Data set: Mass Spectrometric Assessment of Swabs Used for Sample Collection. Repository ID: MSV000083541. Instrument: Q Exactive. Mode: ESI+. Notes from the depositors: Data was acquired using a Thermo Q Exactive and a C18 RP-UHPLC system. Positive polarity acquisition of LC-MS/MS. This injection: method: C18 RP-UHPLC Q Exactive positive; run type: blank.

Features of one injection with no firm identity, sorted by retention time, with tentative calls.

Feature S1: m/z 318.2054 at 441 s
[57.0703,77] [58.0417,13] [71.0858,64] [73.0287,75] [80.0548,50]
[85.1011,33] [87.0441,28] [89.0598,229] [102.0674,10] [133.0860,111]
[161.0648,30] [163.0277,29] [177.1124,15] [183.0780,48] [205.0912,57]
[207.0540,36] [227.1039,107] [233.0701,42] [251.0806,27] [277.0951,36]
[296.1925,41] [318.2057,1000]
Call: Best ion formula, uncertain: C19H28NO3+.
Fragment ions: 318.2057 precursor; 87.0441 C4H7O2+; 85.1011 C6H13+; 73.0287 C3H5O2+; 71.0858 C5H11+; 57.0703 C4H9+

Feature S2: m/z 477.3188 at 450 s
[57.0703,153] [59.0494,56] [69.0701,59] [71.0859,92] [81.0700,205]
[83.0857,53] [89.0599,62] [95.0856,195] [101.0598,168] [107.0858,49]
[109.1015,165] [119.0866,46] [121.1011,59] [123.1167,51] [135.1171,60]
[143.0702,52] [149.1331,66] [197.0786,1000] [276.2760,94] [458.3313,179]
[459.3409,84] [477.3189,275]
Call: Best ion formula, uncertain: C26H46NaO6+.
Fragment ions: 477.3189 precursor; 197.0786 C8H14NaO4+; 149.1331 C11H17+; 143.0702 C7H11O3+; 135.1171 C10H15+; 123.1167 C9H15+; 121.1011 C9H13+; 119.0866 C9H11+; 109.1015 C8H13+; 107.0858 C8H11+; 101.0598 C5H9O2+; 95.0856 C7H11+; 83.0857 C6H11+; 81.0700 C6H9+; 71.0859 C5H11+; 69.0701 C5H9+; 59.0494 C3H7O+; 57.0703 C4H9+

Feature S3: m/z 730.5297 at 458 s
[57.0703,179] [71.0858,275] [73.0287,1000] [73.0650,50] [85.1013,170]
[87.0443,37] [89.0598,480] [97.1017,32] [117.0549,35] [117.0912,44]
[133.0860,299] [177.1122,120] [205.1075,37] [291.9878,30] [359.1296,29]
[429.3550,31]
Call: Tentative formulas, best first: C36H76NO13+, score 0.52. The first would be C36H72O13 as [M+NH4]+. Under C36H76NO13+: fragment formulas: 177.1122 C8H17O4+, 133.0860 C6H13O3+, 117.0912 C6H13O2+, 89.0598 C4H9O2+, 85.1013 C6H13+, 73.0650 C4H9O+, 73.0287 C3H5O2+, 71.0858 C5H11+, 57.0703 C4H9+. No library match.

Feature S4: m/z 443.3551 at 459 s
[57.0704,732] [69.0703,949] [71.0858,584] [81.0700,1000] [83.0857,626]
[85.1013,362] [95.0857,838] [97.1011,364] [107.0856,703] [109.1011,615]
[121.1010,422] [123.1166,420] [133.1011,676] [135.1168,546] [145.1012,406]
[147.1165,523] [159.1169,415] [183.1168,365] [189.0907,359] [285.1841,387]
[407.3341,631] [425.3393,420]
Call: Neutral losses: 2 H2O to 407.3341. Tentative formulas, best first: C26H51O3S+, score 0.66. Under C26H51O3S+: main product ions: 407.3341 C26H47OS+, 159.1169 C12H15+, 147.1165 C11H15+, 145.1012 C11H13+, 135.1168 C10H15+, 133.1011 C10H13+, 123.1166 C9H15+, 121.1010 C9H13+, 109.1011 C8H13+, 107.0856 C8H11+, 97.1011 C7H13+, 95.0857 C7H11+, 85.1013 C6H13+, 83.0857 C6H11+, 81.0700 C6H9+, 71.0858 C5H11+, 69.0703 C5H9+, 57.0704 C4H9+. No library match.

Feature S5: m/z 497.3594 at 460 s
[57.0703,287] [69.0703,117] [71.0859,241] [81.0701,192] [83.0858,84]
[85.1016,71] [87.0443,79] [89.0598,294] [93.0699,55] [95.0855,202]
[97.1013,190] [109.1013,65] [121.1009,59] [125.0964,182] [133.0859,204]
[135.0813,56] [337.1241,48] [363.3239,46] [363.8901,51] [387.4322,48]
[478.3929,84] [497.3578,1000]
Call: C30H50NaO4+; most likely C30H50O4 as [M+Na]+. No structure assigned.
Fragment ions: 497.3578 precursor; 363.3239 C22H44NaO2+; 135.0813 C9H11O+; 125.0964 C8H13O+; 121.1009 C9H13+; 109.1013 C8H13+; 97.1013 C7H13+; 95.0855 C7H11+; 93.0699 C7H9+; 87.0443 C4H7O2+; 85.1016 C6H13+; 83.0858 C6H11+; 81.0701 C6H9+; 71.0859 C5H11+; 69.0703 C5H9+; 57.0703 C4H9+

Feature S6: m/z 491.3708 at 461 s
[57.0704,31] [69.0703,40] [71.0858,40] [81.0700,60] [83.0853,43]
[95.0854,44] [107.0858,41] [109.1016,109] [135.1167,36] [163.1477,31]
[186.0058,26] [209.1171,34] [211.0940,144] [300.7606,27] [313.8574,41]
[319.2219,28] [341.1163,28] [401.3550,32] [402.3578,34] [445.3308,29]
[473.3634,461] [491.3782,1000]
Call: Small ions: 163.1477 C12H19+, 135.1167 C10H15+, 109.1016 C8H13+, 107.0858 C8H11+, 95.0854 C7H11+, 83.0853 C6H11+, 81.0700 C6H9+, 71.0858 C5H11+, 69.0703 C5H9+, 57.0704 C4H9+. No confident formula. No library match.

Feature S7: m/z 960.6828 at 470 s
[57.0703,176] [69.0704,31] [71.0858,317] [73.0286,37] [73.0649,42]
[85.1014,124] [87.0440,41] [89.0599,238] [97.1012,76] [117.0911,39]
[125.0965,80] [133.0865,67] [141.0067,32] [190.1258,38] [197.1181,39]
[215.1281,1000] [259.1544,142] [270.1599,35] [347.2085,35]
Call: Small ions: 133.0865 C6H13O3+, 125.0965 C8H13O+, 97.1012 C7H13+, 89.0599 C4H9O2+, 85.1014 C6H13+, 71.0858 C5H11+, 57.0703 C4H9+. Often a marker: 89.0599 (polyethylene glycol unit); isomers are possible. No confident formula. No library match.

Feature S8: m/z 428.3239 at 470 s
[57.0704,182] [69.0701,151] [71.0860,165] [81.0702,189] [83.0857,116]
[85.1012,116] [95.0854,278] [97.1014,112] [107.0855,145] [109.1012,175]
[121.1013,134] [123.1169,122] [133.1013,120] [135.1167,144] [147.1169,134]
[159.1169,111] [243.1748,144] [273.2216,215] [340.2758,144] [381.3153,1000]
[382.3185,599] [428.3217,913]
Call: C28H43O3+; most likely C28H42O3 as [M+H]+. No structure assigned. The selected precursor is its M+1 isotope peak.
